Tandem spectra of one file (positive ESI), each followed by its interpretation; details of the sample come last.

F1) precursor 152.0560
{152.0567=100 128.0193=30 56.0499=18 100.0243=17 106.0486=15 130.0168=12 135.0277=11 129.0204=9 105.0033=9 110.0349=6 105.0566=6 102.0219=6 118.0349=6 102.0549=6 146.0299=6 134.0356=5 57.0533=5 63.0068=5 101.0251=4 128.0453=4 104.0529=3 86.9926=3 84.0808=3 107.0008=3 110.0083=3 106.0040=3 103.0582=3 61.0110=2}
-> Ion formula C5H6N5O+; adduct and structure open. Retention 0.3 min.

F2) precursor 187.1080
{116.0707=100(C5H10NO2+ (C3H5NO lost)) 70.0654=75(C4H8N+ (C4H7NO3 lost)) 72.0810=47(C4H10N+ (C4H5NO3 lost)) 84.0808=23(C5H10N+ (C3H5NO3 lost)) 187.1078=19(precursor) 129.1024=16(C6H13N2O+ (C2H2O2 lost)) 86.0964=13(C5H12N+ (C3H3NO3 lost)) 130.0864=11(C6H12NO2+ (C2H3NO lost)) 184.0127=9 118.0863=7(C5H12NO2+ (C3H3NO lost)) 84.0444=7(C4H6NO+ (C4H9NO2 lost)) 126.0914=6(C7H12NO+ (CH3NO2 lost)) 117.0740=6 147.1129=5 124.0370=4 128.0707=4(C6H10NO2+ (C2H5NO lost)) 162.0247=4 71.0687=4 144.0143=3 100.0756=3 143.1179=3 170.0637=3 166.0016=2 55.0547=2 175.1192=2 74.0603=2}
-> Likely Alanyl-proline, CC(N)C(=O)N1CCCC1C(=O)O or a close isomer (C8H14N2O3, [M+H]+). Retention 0.4 min.
Chance of each structure for C8H14N2O3 [M+H]+: 0.73 Alanyl-proline, CC(N)C(=O)N1CCCC1C(=O)O; 0.27 not listed

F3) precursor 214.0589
{116.0707=100(C5H10NO2+ (CH3KN2O lost)) 72.0810=52(C4H10N+ (C2H3KN2O3 lost)) 70.0654=34(C4H8N+ (C2H5KN2O3 lost)) 214.0582=11(precursor) 90.0549=10(C3H8NO2+ (C3H5KN2O lost)) 170.0299=8 84.9597=6 84.0809=5(C5H10N+ (CH3KN2O3 lost)) 110.0714=4 188.0407=3 187.0565=3 55.0547=2 189.0558=2 86.0965=2}
-> Likely Citrulline, NC(=O)NCCCC(N)C(=O)O (C6H13N3O3, [M+K]+). Likely class: Carboxylic acids and derivatives. Retention 0.3 min.
Chance of each structure for C6H13N3O3 [M+K]+: 0.85 Citrulline, NC(=O)NCCCC(N)C(=O)O; 0.15 not listed

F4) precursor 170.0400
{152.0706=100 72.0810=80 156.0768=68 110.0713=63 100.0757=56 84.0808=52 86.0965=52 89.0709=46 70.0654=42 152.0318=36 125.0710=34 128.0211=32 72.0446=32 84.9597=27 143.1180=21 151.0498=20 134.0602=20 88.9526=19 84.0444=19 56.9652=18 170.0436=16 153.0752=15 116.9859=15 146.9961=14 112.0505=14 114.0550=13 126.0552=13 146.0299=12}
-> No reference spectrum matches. No confident formula. Small ions: 84.0444 C4H6NO+, 70.0654 C4H8N+. Retention 0.4 min.

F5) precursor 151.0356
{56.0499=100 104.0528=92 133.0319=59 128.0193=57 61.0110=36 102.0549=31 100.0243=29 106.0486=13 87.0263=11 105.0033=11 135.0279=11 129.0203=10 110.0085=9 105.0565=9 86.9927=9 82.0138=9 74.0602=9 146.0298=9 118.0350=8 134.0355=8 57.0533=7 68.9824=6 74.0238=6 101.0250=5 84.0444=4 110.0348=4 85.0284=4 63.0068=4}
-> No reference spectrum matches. No confident formula. Small ions: 74.0238 C2H4NO2+. Retention 0.3 min.

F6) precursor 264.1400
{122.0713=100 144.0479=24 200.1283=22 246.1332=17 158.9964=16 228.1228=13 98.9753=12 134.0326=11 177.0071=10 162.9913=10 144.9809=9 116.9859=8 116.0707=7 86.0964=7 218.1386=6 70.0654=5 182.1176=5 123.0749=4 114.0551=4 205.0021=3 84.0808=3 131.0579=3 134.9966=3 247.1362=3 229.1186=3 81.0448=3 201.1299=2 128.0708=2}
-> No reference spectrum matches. No confident formula. Small ions: 86.0964 C5H12N+, 70.0654 C4H8N+. Retention 0.4 min.

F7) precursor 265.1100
{122.0713=100(C6H8N3+ (C6H9NOS lost)) 144.0479=23(C6H10NOS+ (C6H7N3 lost)) 134.0326=18 158.9964=16 98.9753=14 177.0071=11 162.9912=11 200.1282=10 116.9859=9 144.9808=9 116.0706=8 123.0749=7 246.1330=6 70.0654=6(C4H8N+ (C8H9N3OS lost)) 228.1227=6 134.9965=4 86.0964=3 114.0551=3 205.0019=3 229.1183=3 81.0448=3 218.1387=2 247.1361=2 201.1324=2}
-> Ion formula C12H17N4OS+; adduct and structure open. A better scan would help confirm this. Retention 0.4 min.

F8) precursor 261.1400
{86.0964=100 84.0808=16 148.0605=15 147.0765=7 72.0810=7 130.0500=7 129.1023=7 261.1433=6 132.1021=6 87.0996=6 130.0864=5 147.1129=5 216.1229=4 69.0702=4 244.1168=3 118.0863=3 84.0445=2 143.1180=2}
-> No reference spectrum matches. Candidate ion formulas, none certain: C18H17N2+ (36% of fragment height). Small ions: 84.0808 C5H10N+, 72.0810 C4H10N+. Retention 0.4 min.

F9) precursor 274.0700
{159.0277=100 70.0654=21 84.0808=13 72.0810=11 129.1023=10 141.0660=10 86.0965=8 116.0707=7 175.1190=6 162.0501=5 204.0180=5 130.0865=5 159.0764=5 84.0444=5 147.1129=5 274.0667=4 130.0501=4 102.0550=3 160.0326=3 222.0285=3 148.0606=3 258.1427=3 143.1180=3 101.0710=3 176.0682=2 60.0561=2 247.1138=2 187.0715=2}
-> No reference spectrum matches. No confident formula. Small ions: 159.0764 C6H11N2O3+, 116.0707 C5H10NO2+, 86.0965 C5H12N+, 84.0808 C5H10N+, 72.0810 C4H10N+, 70.0654 C4H8N+. Retention 0.4 min.

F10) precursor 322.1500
{322.1491=100(precursor) 218.1386=17(C10H20NO4+ (C3H4O4 lost)) 148.1333=10(C7H18NO2+ (C6H6O6 lost)) 159.0763=8 262.1280=5(C11H20NO6+ (C2H4O2 lost)) 142.9482=5 176.1029=5 191.0769=5 73.0286=4(C3H5O2+) 232.1541=3(C11H22NO4+ (C2H2O4 lost)) 147.1128=3 162.0500=3 177.0246=3 130.0865=2(C6H12NO2+ (C7H12O6 lost)) 60.0812=2(C3H10N+) 155.0338=2(C7H7O4+ (C6H17NO4 lost)) 260.1484=2(C12H22NO5+ (CH2O3 lost)) 219.1420=2 192.0245=2 84.0808=2(C5H10N+) 245.0654=2(C10H13O7+ (C3H11NO lost)) 111.0441=1(C6H7O2+) 173.0443=1(C7H9O5+ (C6H15NO3 lost)) 191.0405=1 130.1228=1(C7H16NO+ (C6H8O7 lost)) 178.0088=1 113.0232=1(C5H5O3+) 70.0653=1(C4H8N+)}
-> Ion formula probably C13H24NO8+. Retention 0.3 min.

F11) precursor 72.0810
{55.0547=100(C4H7+ (NH3 lost)) 72.0810=64(precursor) 57.0577=29 59.5215=18 56.0580=7 56.0499=5(C3H6N+ (CH4 lost)) 68.5266=5 58.9982=4}
-> Ion formula probably C4H10N+. May be an in-source fragment. Retention 0.3 min.

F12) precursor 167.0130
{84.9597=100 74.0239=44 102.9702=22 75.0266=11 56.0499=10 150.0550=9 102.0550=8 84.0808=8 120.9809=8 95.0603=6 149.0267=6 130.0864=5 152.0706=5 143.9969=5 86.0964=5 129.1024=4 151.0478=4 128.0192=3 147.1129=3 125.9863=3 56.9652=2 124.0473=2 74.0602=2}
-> Likely inorganic or metal-containing ion. A better scan would help confirm this. Retention 0.4 min.

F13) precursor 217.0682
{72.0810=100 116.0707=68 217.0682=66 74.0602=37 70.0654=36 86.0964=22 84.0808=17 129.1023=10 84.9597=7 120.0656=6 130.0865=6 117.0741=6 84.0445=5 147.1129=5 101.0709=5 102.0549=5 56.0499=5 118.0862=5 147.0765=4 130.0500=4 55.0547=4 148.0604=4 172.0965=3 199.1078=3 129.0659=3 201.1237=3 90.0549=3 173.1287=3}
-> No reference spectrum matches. No confident formula. Small ions: 101.0709 C4H9N2O+, 84.0445 C4H6NO+, 74.0602 C3H8NO+, 70.0654 C4H8N+. Retention 0.4 min.

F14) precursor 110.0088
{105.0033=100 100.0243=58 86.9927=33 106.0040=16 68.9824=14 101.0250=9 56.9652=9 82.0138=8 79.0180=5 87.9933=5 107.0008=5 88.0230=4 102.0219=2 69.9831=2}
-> Reads as magnesium adduct ion (MgC3H4NO2+). Retention 0.4 min.

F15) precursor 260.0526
{86.0965=100(C5H12N+ (C3H3KO6 lost)) 260.0520=69(precursor) 84.0808=19(C5H10N+ (C3H5KO6 lost)) 148.0606=16(C5H10NO4+ (C3H5KO2 lost)) 232.0602=14 129.1023=13 147.0763=11 130.0502=10(C5H8NO3+ (C3H7KO3 lost)) 130.0865=10(C6H12NO2+ (C2H3KO4 lost)) 72.0810=9(C4H10N+ (C4H5KO6 lost)) 147.1130=9 70.0654=8(C4H8N+ (C4H7KO6 lost)) 216.1227=6 84.0444=5(C4H6NO+ (C4H9KO5 lost)) 150.0144=5 104.1069=5(C5H14NO+ (C3HKO5 lost)) 244.1151=5 105.1103=4 189.0551=4 207.0657=4 143.1179=4 128.0705=4 69.0702=3 133.0609=3 144.1020=3 250.0703=3 81.0337=3 100.0757=3}
-> Ion C8H15KNO6+, likely [M+K]+ of C8H15NO6; structure open. This ion alone may not settle the call. Retention 0.3 min.

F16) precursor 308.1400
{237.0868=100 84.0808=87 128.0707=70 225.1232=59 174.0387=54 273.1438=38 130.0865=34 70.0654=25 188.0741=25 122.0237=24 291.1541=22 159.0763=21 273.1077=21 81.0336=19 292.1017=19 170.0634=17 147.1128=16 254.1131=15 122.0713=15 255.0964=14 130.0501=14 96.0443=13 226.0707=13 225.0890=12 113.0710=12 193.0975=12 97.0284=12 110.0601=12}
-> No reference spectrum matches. No confident formula. Small ions: 159.0763 C6H11N2O3+, 147.1128 C6H15N2O2+, 113.0710 C5H9N2O+, 84.0808 C5H10N+, 70.0654 C4H8N+. Retention 0.4 min.

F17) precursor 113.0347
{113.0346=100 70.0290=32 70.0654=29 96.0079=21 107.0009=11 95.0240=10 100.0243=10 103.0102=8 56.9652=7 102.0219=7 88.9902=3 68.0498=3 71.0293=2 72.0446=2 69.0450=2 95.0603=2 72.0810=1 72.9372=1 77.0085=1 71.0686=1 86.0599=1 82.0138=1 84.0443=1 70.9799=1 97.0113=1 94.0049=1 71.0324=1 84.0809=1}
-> Tentatively Uracil, O=c1cc[nH]c(=O)[nH]1 (C4H4N2O2, [M+H]+). Retention 0.4 min.

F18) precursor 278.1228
{278.1228=100(precursor) 173.0446=38(C7H9O5+ (C4H11NO2 lost)) 128.0707=36(C6H10NO2+ (C5H10O5 lost)) 84.0808=35(C5H10N+ (C6H10O7 lost)) 221.0185=32 73.0286=29(C3H5O2+) 104.1070=26(C5H14NO+ (C6H6O6 lost)) 155.0339=23 219.0499=20(C8H11O7+ (C3H9N lost)) 225.1233=18 130.0864=18(C6H12NO2+ (C5H8O5 lost)) 60.0812=15(C3H10N+) 201.0396=14(C8H9O6+ (C3H11NO lost)) 81.0336=12(C5H5O+ (C6H15NO6 lost)) 113.0234=12(C5H5O3+ (C6H15NO4 lost)) 262.1279=10 129.0183=9(C5H5O4+ (C6H15NO3 lost)) 86.0965=7(C5H12N+ (C6H8O7 lost)) 243.1335=7 216.1230=6(C10H18NO4+ (CH2O3 lost)) 244.1174=6 157.0495=6(C7H9O4+ (C4H11NO3 lost)) 164.1070=5(C10H14NO+ (CH6O6 lost)) 147.1130=5 183.0290=5(C8H7O5+ (C3H13NO2 lost)) 98.0601=4(C5H8NO+ (C6H12O6 lost)) 96.0444=4(C5H6NO+ (C6H14O6 lost)) 174.0479=4}
-> Ion formula probably C11H20NO7+. Retention 0.3 min.
Chance of each structure for C11H20NO7 [M]+: 0.30 C[N+](C)(C)CCOC(=O)CC(O)(CC(=O)O)C(=O)O; 0.11 C[N+](C)(C)CCOC(=O)C(O)(CC(=O)O)CC(=O)O; 0.11 C[N+](C)(C)CCOC(=O)CC(C(=O)O)C(O)C(=O)O; 0.07 C[N+](C)(C)CCOC(=O)C(O)C(CC(=O)O)C(=O)O; 0.41 not listed

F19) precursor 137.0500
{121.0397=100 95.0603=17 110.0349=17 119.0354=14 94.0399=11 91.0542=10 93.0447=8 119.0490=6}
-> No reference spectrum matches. No confident formula. Retention 0.4 min.

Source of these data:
Sample origin: Mus musculus
Acquired on: Q Exactive
Study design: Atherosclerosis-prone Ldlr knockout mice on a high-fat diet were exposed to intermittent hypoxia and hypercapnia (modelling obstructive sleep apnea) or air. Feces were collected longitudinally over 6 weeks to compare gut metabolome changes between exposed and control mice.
Health: obstructive sleep apnea model
Medium: high-fat diet
Time: age 12 weeks
Treatment: intermittent hypoxia and hypercapnia
Method: RPLC positive mode Q Exactive
Material: feces
Genotype: Ldlr knockout
Dataset: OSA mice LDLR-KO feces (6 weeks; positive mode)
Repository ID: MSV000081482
